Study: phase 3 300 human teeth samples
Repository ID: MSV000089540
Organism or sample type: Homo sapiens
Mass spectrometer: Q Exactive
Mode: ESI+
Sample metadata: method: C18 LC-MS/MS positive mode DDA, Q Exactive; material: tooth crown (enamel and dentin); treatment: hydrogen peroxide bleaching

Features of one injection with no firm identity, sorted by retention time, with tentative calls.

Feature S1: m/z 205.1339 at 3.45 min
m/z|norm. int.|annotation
70.0654|14|C4H8N+ loss of C8H9NO
72.0811|4|C4H10N+ loss of C8H7NO
82.0653|3|
84.9600|10|
86.0964|3|
94.0651|4|C6H8N+ loss of C6H9NO
108.0806|5|C7H10N+ loss of C5H7NO
109.0762|65|C6H9N2+ loss of C6H8O
125.9865|5|
131.0864|3|
133.1015|93|C10H13+ loss of C2H4N2O
134.0964|8|C9H12N+ loss of C3H5NO
134.1049|12|
148.1120|4|C10H14N+ loss of C2H3NO
153.1387|6|
164.1438|8|
176.1073|3|
179.1532|3|
181.1338|8|
190.1230|6|
190.1594|100|
191.1629|3|
Tentative composition C12H17N2O+. A better scan would help confirm this. Confidence 0.75.

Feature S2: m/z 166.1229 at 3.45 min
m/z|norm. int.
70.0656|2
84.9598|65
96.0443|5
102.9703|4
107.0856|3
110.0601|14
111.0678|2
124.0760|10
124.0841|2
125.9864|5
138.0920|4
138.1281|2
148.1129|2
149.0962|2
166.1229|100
Tentative composition C10H16NO+.

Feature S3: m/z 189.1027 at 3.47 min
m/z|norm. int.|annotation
80.0495|2|C5H6N+ loss of C6H7NO
91.0543|14|C7H7+ loss of C4H6N2O
94.0649|3|C6H8N+ loss of C5H5NO
96.0445|3|C5H6NO+ loss of C6H7N
105.0701|2|C8H9+ loss of C3H4N2O
107.0861|1|C8H11+ loss of C3H2N2O
110.0599|6|C6H8NO+ loss of C5H5N
111.0803|6|C7H11O+ loss of C4H2N2
120.0812|3|C8H10N+ loss of C3H3NO
125.0960|3|
131.0855|3|C10H11+ loss of CH2N2O
144.0811|3|C10H10N+ loss of CH3NO
145.1005|2|
146.0960|3|C10H12N+ loss of HNCO
147.0555|2|C8H7N2O+ loss of C3H6
147.0920|3|C9H11N2+ loss of C2H2O
153.0914|2|
160.1125|2|
161.1067|2|C10H13N2+ loss of CO
177.0916|2|
189.1021|100|C11H13N2O+ precursor
Tentative composition C11H13N2O+. A better scan would help confirm this. Confidence 0.88.

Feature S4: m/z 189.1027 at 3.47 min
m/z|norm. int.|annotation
94.0649|100|C6H8N+ loss of C5H5NO
96.0443|54|C5H6NO+ loss of C6H7N
98.0963|35|
105.0701|32|C8H9+ loss of C3H4N2O
105.9631|48|
110.0601|65|C6H8NO+ loss of C5H5N
122.0964|37|C8H12N+ loss of C3HNO
124.0760|52|C7H10NO+ loss of C4H3N
128.0191|55|
131.0856|93|C10H11+ loss of CH2N2O
134.0962|50|C9H12N+ loss of C2HNO
135.0560|43|C7H7N2O+ loss of C4H6
136.0756|40|C8H10NO+ loss of C3H3N
146.0961|65|C10H12N+ loss of HNCO
148.0758|32|C9H10NO+ loss of C2H3N
148.1121|85|
149.0709|46|C8H9N2O+ loss of C3H4
149.1071|61|
150.0910|58|C9H12NO+ loss of C2HN
163.1227|87|
164.1064|81|
174.0914|78|
Tentative composition C11H13N2O+. A better scan would help confirm this. Confidence 0.71.

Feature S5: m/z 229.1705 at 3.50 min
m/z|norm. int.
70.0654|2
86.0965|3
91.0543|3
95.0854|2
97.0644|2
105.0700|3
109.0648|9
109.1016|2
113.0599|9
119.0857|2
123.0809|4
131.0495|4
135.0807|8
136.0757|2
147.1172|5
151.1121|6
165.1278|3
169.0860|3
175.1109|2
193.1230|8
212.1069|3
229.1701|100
Small ions: 147.1172 C11H15+, 119.0857 C9H11+, 109.1016 C8H13+, 105.0700 C8H9+, 95.0854 C7H11+, 91.0543 C7H7+, 70.0654 C4H8N+. No formula scored well. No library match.

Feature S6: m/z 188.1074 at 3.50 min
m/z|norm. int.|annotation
72.0812|100|C4H10N+ loss of C8H4O
91.0541|69|C7H7+ loss of C5H7NO
119.0858|14|C9H11+ loss of C3H3NO
120.0811|27|C8H10N+ loss of C4H4O
122.0596|20|C7H8NO+ loss of C5H6
131.0493|63|C9H7O+ loss of C3H7N
131.0858|38|C10H11+ loss of C2H3NO
148.0627|15|
148.0754|15|C9H10NO+ loss of C3H4
149.0711|16|
178.8290|16|
Tentative composition C12H14NO+. Confidence 0.85.

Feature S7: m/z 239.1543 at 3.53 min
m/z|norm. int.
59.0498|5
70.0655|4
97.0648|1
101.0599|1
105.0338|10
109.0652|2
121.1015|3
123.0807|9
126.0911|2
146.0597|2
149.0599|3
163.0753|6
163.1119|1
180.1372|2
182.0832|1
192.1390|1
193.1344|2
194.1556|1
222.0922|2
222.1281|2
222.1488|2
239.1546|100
Losses from the precursor: NH3 to 222.1281. Small ions: 59.0498 C3H7O+. No formula scored well. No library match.

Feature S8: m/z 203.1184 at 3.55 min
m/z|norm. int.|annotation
81.0699|6|C6H9+ loss of C6H6N2O
94.0654|6|C6H8N+ loss of C6H7NO
105.0700|5|C8H9+ loss of C4H6N2O
109.0651|23|C7H9O+ loss of C5H6N2
109.0764|5|C6H9N2+ loss of C6H6O
123.0805|5|C8H11O+ loss of C4H4N2
132.0809|5|C9H10N+ loss of C3H5NO
133.1015|100|C10H13+ loss of C2H2N2O
138.0917|8|C8H12NO+ loss of C4H3N
141.0917|4|
144.0444|14|C9H6NO+ loss of C3H9N
146.0604|26|C9H8NO+ loss of C3H7N
146.0967|9|C10H12N+ loss of C2H3NO
149.0711|6|C8H9N2O+ loss of C4H6
160.1123|11|C11H14N+ loss of HNCO
162.1282|7|
163.0870|5|C9H11N2O+ loss of C3H4
169.0863|15|
174.0914|8|C11H12NO+ loss of CH3N
177.1383|12|
187.1242|4|
188.1073|15|
Tentative composition C12H15N2O+. A better scan would help confirm this. Confidence 0.85.

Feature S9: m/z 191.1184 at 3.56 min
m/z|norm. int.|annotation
58.0657|10|C3H8N+ loss of C8H7NO
67.0315|3|
86.0603|5|C4H8NO+ loss of C7H7N
91.0543|6|C7H7+ loss of C4H8N2O
104.8757|3|
105.0700|62|C8H9+ loss of C3H6N2O
106.0734|16|
126.8557|3|
160.1009|4|
163.1230|5|C10H15N2+ loss of CO
167.9338|3|
168.1968|4|
191.1173|100|C11H15N2O+ precursor
Tentative composition C11H15N2O+. Confidence 0.90.

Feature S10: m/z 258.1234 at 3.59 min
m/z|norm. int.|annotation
70.0654|3|C4H8N+ loss of C10H8N2O2
97.0651|3|C6H9O+ loss of C8H7N3O
102.0918|2|
111.0807|6|C7H11O+ loss of C7H5N3O
113.0600|10|C6H9O2+ loss of C8H7N3
120.0813|5|C8H10N+ loss of C6H6N2O2
121.1013|2|C9H13+ loss of C5H3N3O2
123.0809|4|C8H11O+ loss of C6H5N3O
158.0962|10|C11H12N+ loss of C3H4N2O2
172.1121|8|C12H14N+ loss of C2H2N2O2
195.1384|4|
201.1031|13|C12H13N2O+ loss of C2H3NO
205.1237|2|
212.1077|2|
213.1025|55|C13H13N2O+ loss of CH3NO
214.1058|3|
214.1237|4|
223.1337|4|
239.1196|3|
240.1022|3|
241.0975|9|C14H13N2O2+ loss of NH3
258.1246|100|C14H16N3O2+ precursor
Ion C14H16N3O2+, likely [M+H]+ of C14H15N3O2; structure open. Confidence 0.83.

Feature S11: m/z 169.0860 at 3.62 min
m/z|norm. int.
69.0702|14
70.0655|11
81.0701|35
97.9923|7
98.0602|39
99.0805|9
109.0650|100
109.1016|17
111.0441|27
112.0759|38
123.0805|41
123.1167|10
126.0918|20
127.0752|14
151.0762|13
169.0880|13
Losses from the precursor: H2O to 151.0762, C2H2O to 127.0752, CH2O2 to 123.0805, C2H4O2 to 109.0650. Small ions: 127.0752 C7H11O2+, 123.0805 C8H11O+, 112.0759 C6H10NO+, 111.0441 C6H7O2+, 109.1016 C8H13+, 109.0650 C7H9O+, 99.0805 C6H11O+, 98.0602 C5H8NO+, 81.0701 C6H9+, 69.0702 C5H9+. No formula scored well. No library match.

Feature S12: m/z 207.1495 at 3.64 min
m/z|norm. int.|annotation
84.0810|36|C5H10N+ loss of C7H9NO
95.0492|32|C6H7O+ loss of C6H12N2
97.0649|72|C6H9O+ loss of C6H10N2
107.0856|29|C8H11+ loss of C4H8N2O
109.0651|32|C7H9O+ loss of C5H10N2
111.0443|31|
113.0598|41|
121.1015|100|C9H13+ loss of C3H6N2O
136.0761|25|C8H10NO+ loss of C4H9N
139.1123|28|C9H15O+ loss of C3H4N2
139.1225|30|C8H15N2+ loss of C4H4O
145.0096|31|
149.0966|100|C10H13O+ loss of C2H6N2
153.1017|72|C8H13N2O+ loss of C4H6
153.1387|30|C9H17N2+ loss of C3H2O
163.1120|31|C11H15O+ loss of CH4N2
164.1071|37|C10H14NO+ loss of C2H5N
167.1063|33|
167.1546|28|
192.1021|39|
192.1387|67|
194.1419|28|C11H18N2O+•
Tentative composition C12H19N2O+. A better scan would help confirm this. Confidence 0.89.

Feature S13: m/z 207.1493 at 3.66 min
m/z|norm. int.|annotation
82.0653|4|C5H8N+ loss of C7H11NO
84.9598|11|
108.0806|3|C7H10N+ loss of C5H9NO
110.0602|2|C6H8NO+ loss of C6H11N
111.0441|8|
122.0605|3|C7H8NO+ loss of C5H11N
125.9863|5|
133.1018|7|C10H13+ loss of C2H6N2O
134.0965|2|C9H12N+ loss of C3H7NO
136.0770|2|
136.1125|4|C9H14N+ loss of C3H5NO
143.9971|2|
148.0757|5|C9H10NO+ loss of C3H9N
148.1122|10|C10H14N+ loss of C2H5NO
151.0871|4|C8H11N2O+ loss of C4H8
162.1278|4|C11H16N+ loss of CH3NO
165.1028|2|C9H13N2O+ loss of C3H6
176.1076|3|C11H14NO+ loss of CH5N
179.1549|2|C11H19N2+ loss of CO
189.1044|2|
190.1227|5|C12H16NO+ loss of NH3
207.1496|100|C12H19N2O+ precursor
Composition C12H19N2O+; not identified further. Confidence 0.90.

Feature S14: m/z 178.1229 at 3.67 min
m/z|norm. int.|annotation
69.0702|5|C5H9+ loss of C6H7NO
79.0541|3|
80.0494|5|C5H6N+ loss of C6H10O
81.0699|4|C6H9+ loss of C5H7NO
84.0805|3|
98.0600|5|C5H8NO+ loss of C6H8
105.0697|4|C8H9+ loss of C3H7NO
107.0856|5|C8H11+ loss of C3H5NO
110.0602|7|C6H8NO+ loss of C5H8
111.9687|9|
121.1014|19|C9H13+ loss of C2H3NO
123.0557|5|
123.0806|100|C8H11O+ loss of C3H5N
123.1172|3|
124.0755|18|C7H10NO+ loss of C4H6
127.0866|5|
135.1175|4|C10H15+ loss of HNCO
136.1123|12|C9H14N+ loss of C2H2O
138.0918|17|C8H12NO+ loss of C3H4
152.1424|4|
161.1076|6|
162.8782|3|
Ion C11H16NO+, likely [M+H]+ of C11H15NO; structure open. Confidence 0.73.

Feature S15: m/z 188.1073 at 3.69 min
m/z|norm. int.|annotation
65.9821|46|
91.0543|64|C7H7+ loss of C5H7NO
105.0695|60|C8H9+ loss of C4H5NO
131.0858|77|C10H11+ loss of C2H3NO
145.1015|100|C11H13+ loss of HNCO
148.0755|63|C9H10NO+ loss of C3H4
148.1123|55|
162.0922|48|C10H12NO+ loss of C2H2
172.8871|47|
Ion C12H14NO+, likely [M+H]+ of C12H13NO; structure open. Confidence 0.71.
Candidates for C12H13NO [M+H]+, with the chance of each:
- 0.08 1-(isocyanatomethyl)-6-methyl-2,3-dihydro-1H-indene, Cc1ccc2c(c1)C(CN=C=O)CC2
- 0.05 6-azatetracyclo[6.5.0.01,7.04,11]trideca-2,12-dien-5-one, O=C1NC2C3CCC4C=CC32C=CC14
- 0.87 other

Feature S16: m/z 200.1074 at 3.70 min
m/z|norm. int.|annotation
91.0545|3|C7H7+ loss of C6H7NO
93.0298|2|
105.0697|4|C8H9+ loss of C5H5NO
122.0602|43|C7H8NO+ loss of C6H6
123.0804|4|C8H11O+ loss of C5H3N
128.9501|2|
131.0494|6|C9H7O+ loss of C4H7N
144.0814|2|C10H10N+ loss of C3H4O
200.1067|100|C13H14NO+ precursor
Tentative composition C13H14NO+. Confidence 0.77.

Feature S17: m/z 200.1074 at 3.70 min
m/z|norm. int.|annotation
91.0540|38|C7H7+ loss of C6H7NO
105.0700|100|C8H9+ loss of C5H5NO
108.0439|32|C6H6NO+ loss of C7H8
110.0601|21|C6H8NO+ loss of C7H6
111.0684|47|
114.9556|11|
122.0598|15|C7H8NO+ loss of C6H6
174.0904|12|
174.1271|26|
Tentative composition C13H14NO+. Confidence 0.85.

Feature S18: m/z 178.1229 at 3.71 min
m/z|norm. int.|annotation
81.0703|6|C6H9+ loss of C5H7NO
85.8652|4|
95.0602|5|
95.0856|4|C7H11+ loss of C4H5NO
105.0336|5|C7H5O+ loss of C4H11N
105.0449|17|
105.0699|4|C8H9+ loss of C3H7NO
119.0858|6|C9H11+ loss of C2H5NO
120.0807|5|C8H10N+ loss of C3H6O
121.1014|6|C9H13+ loss of C2H3NO
122.0602|9|C7H8NO+ loss of C4H8
123.0553|8|
124.0760|11|C7H10NO+ loss of C4H6
133.1017|7|C10H13+ loss of CH3NO
136.0764|8|C8H10NO+ loss of C3H6
136.1123|7|C9H14N+ loss of C2H2O
137.0965|7|C9H13O+ loss of C2H3N
138.0915|6|C8H12NO+ loss of C3H4
145.0889|4|C10H11N+•
152.1076|9|C9H14NO+ loss of C2H2
161.1076|9|
178.1227|100|C11H16NO+ precursor
Tentative composition C11H16NO+. Confidence 0.66.

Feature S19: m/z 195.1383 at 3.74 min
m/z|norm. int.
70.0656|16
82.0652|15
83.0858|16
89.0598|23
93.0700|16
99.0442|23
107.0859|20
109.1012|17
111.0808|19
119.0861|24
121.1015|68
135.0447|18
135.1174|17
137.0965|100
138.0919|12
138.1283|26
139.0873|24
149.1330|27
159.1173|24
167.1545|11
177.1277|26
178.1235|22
Losses from the precursor: H2O to 177.1277, 2 H2O to 159.1173, CH2O2 to 149.1330, C2H4O2 to 135.1174. Small ions: 149.1330 C11H17+, 139.0873 C7H11N2O+, 138.1283 C9H16N+, 138.0919 C8H12NO+, 137.0965 C9H13O+, 135.1174 C10H15+, 121.1015 C9H13+, 119.0861 C9H11+, 111.0808 C7H11O+, 109.1012 C8H13+, 107.0859 C8H11+, 99.0442 C5H7O2+, 93.0700 C7H9+, 89.0598 C4H9O2+, 83.0858 C6H11+. No formula scored well. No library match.

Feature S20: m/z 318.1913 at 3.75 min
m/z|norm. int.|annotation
55.0546|7|C4H7+
57.0341|4|C3H5O+
59.0497|5|C3H7O+
69.0701|5|C5H9+
95.0854|21|C7H11+
97.0649|61|C6H9O+
99.0442|100|C5H7O2+
101.0598|21|C5H9O2+
109.0650|12|C7H9O+
109.1012|17|C8H13+
111.0441|6|C6H7O2+
113.0597|5|C6H9O2+
115.0756|30|C6H11O2+
116.9323|4|
121.1015|6|C9H13+ loss of C6H15NO6
123.0807|18|C8H11O+ loss of C7H17NO5
137.0965|13|C9H13O+ loss of C6H15NO5
147.0809|6|C10H11O+ loss of C5H17NO5
155.1063|6|C9H15O2+ loss of C6H13NO4
157.0863|18|C8H13O3+ loss of C7H15NO3
165.0911|5|C10H13O2+ loss of C5H15NO4
169.0859|6|C9H13O3+ loss of C6H15NO3
Ion C15H28NO6+, likely [M+NH4]+ of C15H24O6; structure open. Confidence 0.90.
Candidates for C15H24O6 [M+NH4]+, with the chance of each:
- 0.11 CC=COC1C(C2COC(C)(C)O2)OC2OC(C)(C)OC21
- 0.89 other

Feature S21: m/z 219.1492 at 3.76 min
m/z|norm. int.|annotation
94.0651|5|C6H8N+ loss of C7H11NO
98.0603|3|C5H8NO+ loss of C8H11N
108.0809|5|C7H10N+ loss of C6H9NO
109.0760|3|C6H9N2+ loss of C7H10O
122.0968|4|C8H12N+ loss of C5H7NO
136.0760|3|C8H10NO+ loss of C5H9N
147.0444|8|
149.0712|3|C8H9N2O+ loss of C5H10
152.1071|14|C9H14NO+ loss of C4H5N
159.1167|5|C12H15+ loss of CH4N2O
160.1121|16|C11H14N+ loss of C2H5NO
163.0869|4|C9H11N2O+ loss of C4H8
174.1282|7|C12H16N+ loss of CH3NO
177.1032|3|C10H13N2O+ loss of C3H6
177.1397|3|C11H17N2+ loss of C2H2O
183.1028|3|
186.0922|4|
188.1077|7|C12H14NO+ loss of CH5N
191.1552|6|C12H19N2+ loss of CO
202.0866|3|
202.1234|5|C13H16NO+ loss of NH3
219.1498|100|C13H19N2O+ precursor
Ion C13H19N2O+, likely [M+H]+ of C13H18N2O; structure open. Confidence 0.82.

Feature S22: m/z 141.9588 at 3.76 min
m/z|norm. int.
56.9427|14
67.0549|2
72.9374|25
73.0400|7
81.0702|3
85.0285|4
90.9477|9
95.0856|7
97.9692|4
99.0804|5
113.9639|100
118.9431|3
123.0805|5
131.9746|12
Probably not a sample metabolite as such: iron adduct ion, FeC3H4NO2+. Confidence 0.97.
